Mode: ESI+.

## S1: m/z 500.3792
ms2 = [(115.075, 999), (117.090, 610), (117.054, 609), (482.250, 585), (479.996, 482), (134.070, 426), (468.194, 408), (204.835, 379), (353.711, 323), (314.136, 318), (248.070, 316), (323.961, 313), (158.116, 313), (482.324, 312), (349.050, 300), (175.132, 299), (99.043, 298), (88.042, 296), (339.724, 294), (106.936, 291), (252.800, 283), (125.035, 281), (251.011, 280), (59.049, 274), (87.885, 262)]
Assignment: Tentative composition C24H54NO9+. It comes off at 436 s.

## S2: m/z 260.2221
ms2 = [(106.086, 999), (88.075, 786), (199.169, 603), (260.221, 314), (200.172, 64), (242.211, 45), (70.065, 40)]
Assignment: Likely N,N-bis(2-hydroxyethyl)decanamide, CCCCCCCCCC(=O)N(CCO)CCO (C14H29NO3, [M+H]+). Estimated probability 0.77. It comes off at 439 s.
Annotated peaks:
  70.065 C4H8N+
  88.075 C4H10NO+
  106.086 C4H12NO2+ (piece *N(CCO)CCO)
  199.169 C12H23O2+ (loss of C2H7NO)
  242.211 C14H28NO2+ (loss of H2O)
  260.221 C14H30NO3+ precursor
Structure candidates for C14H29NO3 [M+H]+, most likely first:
  N,N-bis(2-hydroxyethyl)decanamide, CCCCCCCCCC(=O)N(CCO)CCO: 77%
  other: 23%

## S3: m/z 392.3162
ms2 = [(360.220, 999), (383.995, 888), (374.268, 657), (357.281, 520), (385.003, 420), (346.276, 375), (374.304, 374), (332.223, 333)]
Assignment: Tentative composition C24H42NO3+. It comes off at 454 s.

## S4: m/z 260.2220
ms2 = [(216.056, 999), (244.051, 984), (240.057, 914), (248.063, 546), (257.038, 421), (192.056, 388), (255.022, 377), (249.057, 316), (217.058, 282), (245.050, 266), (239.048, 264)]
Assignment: Ion formula C14H30NO3+; adduct and structure open. This scan alone may not settle the call. It comes off at 456 s.

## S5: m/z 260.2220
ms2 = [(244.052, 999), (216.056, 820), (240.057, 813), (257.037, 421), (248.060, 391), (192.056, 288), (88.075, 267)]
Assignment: Ion formula C14H30NO3+; adduct and structure open. This scan alone may not settle the call. It comes off at 457 s.

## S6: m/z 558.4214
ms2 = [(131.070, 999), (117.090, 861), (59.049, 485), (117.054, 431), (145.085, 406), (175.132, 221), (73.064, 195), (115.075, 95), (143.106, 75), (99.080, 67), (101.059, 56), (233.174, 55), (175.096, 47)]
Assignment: [M+NH4]+ of C27H56O10; a weak lead is PPG (9), CC(O)COC(C)COC(C)COC(C)COC(C)COC(C)COC(C)COC(C)COC(C)CO or something close to it. Estimated probability 0.68. It comes off at 461 s.
Annotated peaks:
  59.049 C3H7O+
  73.064 C4H9O+
  99.080 C6H11O+
  101.059 C5H9O2+
  115.075 C6H11O2+
  117.054 C5H9O3+
  117.090 C6H13O2+
  131.070 C6H11O3+
  143.106 C8H15O2+
  145.085 C7H13O3+
  175.096 C8H15O4+
  175.132 C9H19O3+
  233.174 C12H25O4+
Structure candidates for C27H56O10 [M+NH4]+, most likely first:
  PPG (9), CC(O)COC(C)COC(C)COC(C)COC(C)COC(C)COC(C)COC(C)COC(C)CO: 47%
  other: 53%

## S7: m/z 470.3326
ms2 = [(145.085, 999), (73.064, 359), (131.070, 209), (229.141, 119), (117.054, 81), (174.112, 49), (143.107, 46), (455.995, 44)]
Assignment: Ion C22H48NO9+, likely [M+NH4]+ of C22H44O9; structure open. Estimated probability 0.75. It comes off at 467 s.
Annotated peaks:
  73.064 C4H9O+
  117.054 C5H9O3+
  131.070 C6H11O3+
  143.107 C8H15O2+
  145.085 C7H13O3+
  174.112 C8H16NO3+
Structure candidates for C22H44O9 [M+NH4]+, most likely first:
  CCOC(=O)CCOCCOCCOCCOCCOCCOCCOCC(C)CC: 13%
  CCCCCOCCOCCOCCOCCOCCOCCOCCC(=O)OCC: 5%
  other: 82%

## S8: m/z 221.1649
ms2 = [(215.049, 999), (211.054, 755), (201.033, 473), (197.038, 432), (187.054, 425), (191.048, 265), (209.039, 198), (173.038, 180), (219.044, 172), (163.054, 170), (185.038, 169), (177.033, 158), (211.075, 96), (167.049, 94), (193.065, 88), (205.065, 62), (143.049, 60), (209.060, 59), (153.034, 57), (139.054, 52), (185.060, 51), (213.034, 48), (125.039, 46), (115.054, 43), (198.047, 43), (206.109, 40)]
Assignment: Ion formula C13H21N2O+; adduct and structure open. This scan alone may not settle the call. It comes off at 474 s.

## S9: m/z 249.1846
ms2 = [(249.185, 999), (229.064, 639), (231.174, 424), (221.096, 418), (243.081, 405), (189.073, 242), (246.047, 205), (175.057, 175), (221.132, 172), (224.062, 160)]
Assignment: Ion formula C16H25O2+; adduct and structure open. This scan alone may not settle the call. It comes off at 477 s.

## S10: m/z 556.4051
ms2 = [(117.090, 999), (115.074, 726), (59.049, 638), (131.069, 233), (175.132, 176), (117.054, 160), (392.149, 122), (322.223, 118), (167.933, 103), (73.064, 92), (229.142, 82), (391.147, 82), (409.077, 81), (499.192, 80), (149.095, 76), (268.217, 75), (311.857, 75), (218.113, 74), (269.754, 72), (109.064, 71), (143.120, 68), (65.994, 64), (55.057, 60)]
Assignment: Ion C27H58NO10+, likely [M+NH4]+ of C27H54O10; structure open. This scan alone may not settle the call. Estimated probability 0.87. It comes off at 480 s.
Annotated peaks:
  59.049 C3H7O+
  73.064 C4H9O+
  109.064 C7H9O+
  115.074 C6H11O2+
  117.054 C5H9O3+
  117.090 C6H13O2+
  131.069 C6H11O3+
  149.095 C10H13O+
  175.132 C9H19O3+
  229.142 C12H21O4+

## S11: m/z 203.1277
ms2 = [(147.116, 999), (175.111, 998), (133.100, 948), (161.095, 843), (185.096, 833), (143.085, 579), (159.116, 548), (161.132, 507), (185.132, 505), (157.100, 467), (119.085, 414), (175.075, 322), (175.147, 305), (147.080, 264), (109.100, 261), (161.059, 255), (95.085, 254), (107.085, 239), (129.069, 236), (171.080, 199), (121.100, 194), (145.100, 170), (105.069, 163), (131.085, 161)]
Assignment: Tentative composition C10H19O4+. May be an in-source fragment. It comes off at 485 s.

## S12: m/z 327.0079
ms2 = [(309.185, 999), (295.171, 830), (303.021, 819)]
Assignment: Ion formula C9H19Cl3O4P+; adduct and structure open. This scan alone may not settle the call. It comes off at 490 s.

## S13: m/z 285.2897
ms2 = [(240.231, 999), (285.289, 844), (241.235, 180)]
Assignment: Ion C17H37N2O+, likely [M+H]+ of C17H36N2O; structure open. Estimated probability 0.83. It comes off at 493 s.
Annotated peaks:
  240.231 C15H30NO+ (loss of C2H7N)
  285.289 C17H37N2O+ precursor
Structure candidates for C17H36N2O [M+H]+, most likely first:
  N-[3-(Dimethylamino)propyl]dodecanamide, CCCCCCCCCCCC(=O)NCCCN(C)C: 29%
  N-[2-(dimethylamino)ethyl]tridecanamide, CCCCCCCCCCCCC(=O)NCCN(C)C: 6%
  N-[3-(ethylamino)propyl]dodecanamide, CCCCCCCCCCCC(=O)NCCCNCC: 5%
  other: 60%

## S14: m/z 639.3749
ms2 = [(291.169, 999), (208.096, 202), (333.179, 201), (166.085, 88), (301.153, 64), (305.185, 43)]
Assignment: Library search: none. Formula candidates: C35H51N4O7+ 0.23. It comes off at 498 s.

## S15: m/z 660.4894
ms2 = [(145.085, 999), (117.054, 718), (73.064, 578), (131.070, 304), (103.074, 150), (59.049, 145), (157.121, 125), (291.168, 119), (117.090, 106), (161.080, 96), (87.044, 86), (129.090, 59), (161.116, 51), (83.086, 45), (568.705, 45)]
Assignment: Ion C32H70NO12+, likely [M+NH4]+ of C32H66O12; structure open. Estimated probability 0.82. It comes off at 499 s.
Annotated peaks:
  59.049 C3H7O+
  73.064 C4H9O+
  83.086 C6H11+
  87.044 C4H7O2+
  103.074 C5H11O2+
  117.054 C5H9O3+
  117.090 C6H13O2+
  129.090 C7H13O2+
  131.070 C6H11O3+
  145.085 C7H13O3+
  157.121 C9H17O2+
  161.080 C7H13O4+
  161.116 C8H17O3+

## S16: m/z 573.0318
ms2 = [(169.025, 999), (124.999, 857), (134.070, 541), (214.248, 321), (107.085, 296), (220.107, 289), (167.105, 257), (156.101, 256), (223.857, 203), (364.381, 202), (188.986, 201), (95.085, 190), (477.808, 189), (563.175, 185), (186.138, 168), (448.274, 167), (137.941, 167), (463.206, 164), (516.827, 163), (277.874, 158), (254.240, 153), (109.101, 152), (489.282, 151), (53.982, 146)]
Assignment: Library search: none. No confident formula. Low-mass fragments fit 156.101 C8H14NO2+, 134.070 C7H8N3+, 109.101 C8H13+, 107.085 C8H11+, 95.085 C7H11+. It comes off at 514 s.

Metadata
Source given for the study: environmental samples
Mass spectrometer: LTQ Orbitrap Elite
Preparation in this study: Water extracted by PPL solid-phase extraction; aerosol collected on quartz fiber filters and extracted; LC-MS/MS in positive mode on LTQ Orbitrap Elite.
Extract: PPL solid-phase extraction
Setting: river water (Tijuana River)
Site: Tijuana River
Method: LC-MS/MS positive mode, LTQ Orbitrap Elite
Material: seawater or river water
Latitude and longitude as deposited: 32.55 N, 117.08 W
Data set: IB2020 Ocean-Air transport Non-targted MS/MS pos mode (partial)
